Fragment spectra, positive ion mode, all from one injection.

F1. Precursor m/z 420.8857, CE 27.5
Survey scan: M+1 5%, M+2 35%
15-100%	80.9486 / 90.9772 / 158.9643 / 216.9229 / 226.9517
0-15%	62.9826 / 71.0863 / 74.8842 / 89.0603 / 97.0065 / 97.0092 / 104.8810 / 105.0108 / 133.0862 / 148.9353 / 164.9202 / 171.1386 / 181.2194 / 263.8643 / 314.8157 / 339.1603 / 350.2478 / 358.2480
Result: Likely inorganic or metal-containing ion. Confidence 0.80. Observed at 8.7 min.

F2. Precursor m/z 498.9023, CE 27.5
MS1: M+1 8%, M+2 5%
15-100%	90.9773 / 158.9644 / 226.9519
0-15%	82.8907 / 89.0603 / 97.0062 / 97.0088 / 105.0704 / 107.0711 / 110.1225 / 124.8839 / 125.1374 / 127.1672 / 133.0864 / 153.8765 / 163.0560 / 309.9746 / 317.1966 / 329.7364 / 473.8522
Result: Probably not a sample metabolite as such: salt cluster ion, C7H3O10F6Na6+. Confidence 0.96. Observed at 8.7 min.

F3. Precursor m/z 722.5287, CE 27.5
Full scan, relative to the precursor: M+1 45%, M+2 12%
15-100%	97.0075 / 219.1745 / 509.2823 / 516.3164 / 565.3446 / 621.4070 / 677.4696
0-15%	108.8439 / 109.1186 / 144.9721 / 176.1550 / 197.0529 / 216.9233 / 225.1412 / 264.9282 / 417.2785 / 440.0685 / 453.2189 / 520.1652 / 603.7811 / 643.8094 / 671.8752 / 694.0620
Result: Formula candidates: C45H73NO4P+ (58% of fragment height). Observed at 8.7 min.

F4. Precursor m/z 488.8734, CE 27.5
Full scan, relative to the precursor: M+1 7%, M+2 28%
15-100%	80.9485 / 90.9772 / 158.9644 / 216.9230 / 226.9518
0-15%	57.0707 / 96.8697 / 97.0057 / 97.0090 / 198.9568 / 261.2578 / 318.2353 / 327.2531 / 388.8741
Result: Likely inorganic or metal-containing ion. Confidence 0.80. Observed at 8.7 min.

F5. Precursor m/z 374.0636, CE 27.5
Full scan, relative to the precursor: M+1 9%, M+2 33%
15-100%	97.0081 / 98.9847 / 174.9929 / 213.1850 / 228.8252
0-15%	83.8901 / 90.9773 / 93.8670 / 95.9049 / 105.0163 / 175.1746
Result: Likely inorganic or metal-containing ion. This scan alone may not settle the call. Confidence 0.78. Observed at 8.7 min.

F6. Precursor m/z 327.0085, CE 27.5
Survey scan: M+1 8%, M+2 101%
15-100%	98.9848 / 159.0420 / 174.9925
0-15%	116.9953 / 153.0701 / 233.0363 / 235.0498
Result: Best ion formula, uncertain: C9H19Cl3O4P+. Observed at 8.7 min.

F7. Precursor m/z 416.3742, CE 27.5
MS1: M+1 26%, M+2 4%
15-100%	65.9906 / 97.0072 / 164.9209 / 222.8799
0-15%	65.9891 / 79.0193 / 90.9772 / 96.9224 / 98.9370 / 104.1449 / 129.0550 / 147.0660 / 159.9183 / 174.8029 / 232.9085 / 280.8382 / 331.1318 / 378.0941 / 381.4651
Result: Best ion formula, uncertain: C24H50NO4+. This scan alone may not settle the call. Some main peaks are unassigned, so the spectrum may be mixed. Observed at 8.7 min.

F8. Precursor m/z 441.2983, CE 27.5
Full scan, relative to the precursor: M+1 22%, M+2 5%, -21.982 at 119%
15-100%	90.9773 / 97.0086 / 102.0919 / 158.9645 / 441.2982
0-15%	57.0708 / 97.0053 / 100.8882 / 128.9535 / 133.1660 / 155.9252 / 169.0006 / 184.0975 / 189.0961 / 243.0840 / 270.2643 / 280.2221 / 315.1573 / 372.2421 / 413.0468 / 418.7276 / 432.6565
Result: Composition C26H42NaO4+; not identified further. This scan alone may not settle the call. Observed at 8.7 min.

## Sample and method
MS platform: Thermo Q Exactive Orbitrap
Sample: run type: blank; method: hexane phase; reversed phase C18; positive mode
Project: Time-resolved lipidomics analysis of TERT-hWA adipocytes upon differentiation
